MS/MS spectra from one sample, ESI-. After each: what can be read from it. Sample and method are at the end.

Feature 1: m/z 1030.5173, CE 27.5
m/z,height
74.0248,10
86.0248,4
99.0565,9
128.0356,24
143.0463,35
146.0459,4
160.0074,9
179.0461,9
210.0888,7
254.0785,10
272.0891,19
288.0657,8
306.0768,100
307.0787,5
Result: Small ions: 143.0463 C5H7N2O3-, 128.0356 C5H6NO3-, 99.0565 C4H7N2O-, 74.0248 C2H4NO2-.

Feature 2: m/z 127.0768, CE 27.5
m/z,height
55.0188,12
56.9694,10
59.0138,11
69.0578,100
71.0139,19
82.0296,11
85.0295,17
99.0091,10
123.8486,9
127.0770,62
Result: Mass differences fit C3H6 to 85.0295, C4H8 to 71.0139, C5H8 to 59.0138. Small ions: 85.0295 C4H5O2-, 82.0296 C4H4NO-, 71.0139 C3H3O2-, 59.0138 C2H3O2-, 55.0188 C3H3O-.

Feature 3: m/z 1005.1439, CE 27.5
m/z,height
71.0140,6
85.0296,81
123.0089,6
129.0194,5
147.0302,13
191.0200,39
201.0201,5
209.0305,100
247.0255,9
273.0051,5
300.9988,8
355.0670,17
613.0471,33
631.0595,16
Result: Best ion formula, uncertain: C42H37O29-. Confidence 0.82.
Fragment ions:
  631.0595 C27H19O18-
  613.0471 C27H17O17-
  355.0670 C15H15O10-
  247.0255 C12H7O6-
  209.0305 C6H9O8-
  191.0200 C6H7O7-
  147.0302 C5H7O5-
  129.0194 C5H5O4-
  85.0296 C4H5O2-
  71.0140 C3H3O2-

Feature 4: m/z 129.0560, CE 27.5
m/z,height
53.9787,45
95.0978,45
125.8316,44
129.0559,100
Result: Best ion formula, uncertain: C6H9O3-. Some main peaks are unassigned, so the spectrum may be mixed.

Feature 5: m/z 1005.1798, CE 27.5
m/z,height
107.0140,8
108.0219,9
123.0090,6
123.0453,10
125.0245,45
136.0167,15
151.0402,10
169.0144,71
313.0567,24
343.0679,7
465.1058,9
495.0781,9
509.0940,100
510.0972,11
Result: Small ions: 125.0245 C6H5O3-, 123.0453 C7H7O2-.

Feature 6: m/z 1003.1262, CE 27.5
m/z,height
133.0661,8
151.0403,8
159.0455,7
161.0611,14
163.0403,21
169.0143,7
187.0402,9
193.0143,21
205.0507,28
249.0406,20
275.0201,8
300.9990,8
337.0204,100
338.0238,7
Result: Best ion formula, uncertain: C42H35O29-. Confidence 0.61.
Fragment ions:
  337.0204 C14H9O10-
  275.0201 C13H7O7-
  249.0406 C12H9O6-
  205.0507 C11H9O4-
  193.0143 C9H5O5-
  187.0402 C11H7O3-
  169.0143 C7H5O5-
  163.0403 C9H7O3-
  161.0611 C10H9O2-
  159.0455 C10H7O2-
  151.0403 C8H7O3-
  133.0661 C9H9O-

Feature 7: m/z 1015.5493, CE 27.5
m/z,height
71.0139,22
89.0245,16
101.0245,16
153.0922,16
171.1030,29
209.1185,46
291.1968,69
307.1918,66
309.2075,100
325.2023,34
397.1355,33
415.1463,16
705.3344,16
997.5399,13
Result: C51H83O20-; most likely C51H84O20 as [M-H]-. No structure assigned. Confidence 0.76.
Fragment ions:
  997.5399 C51H81O19- (loss of H2O)
  705.3344 C33H53O16-
  415.1463 C15H27O13-
  397.1355 C15H25O12-
  325.2023 C18H29O5-
  309.2075 C18H29O4-
  307.1918 C18H27O4-
  291.1968 C18H27O3-
  209.1185 C12H17O3-
  171.1030 C9H15O3-
  153.0922 C9H13O2-
  101.0245 C4H5O3-
  89.0245 C3H5O3-
  71.0139 C3H3O2-

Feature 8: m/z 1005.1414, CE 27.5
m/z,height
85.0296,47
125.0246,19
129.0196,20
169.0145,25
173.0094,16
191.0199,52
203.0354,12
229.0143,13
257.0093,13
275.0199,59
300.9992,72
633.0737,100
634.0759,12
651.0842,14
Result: Small ions: 173.0094 C6H5O6-, 129.0196 C5H5O4-, 125.0246 C6H5O3-, 85.0296 C4H5O2-.

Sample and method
Source given for the study: Persicaria chinensis
Instrument: Q Exactive
Title: Reference metabolome of Persicaria chinensis, several tissues, redundant spectra removed
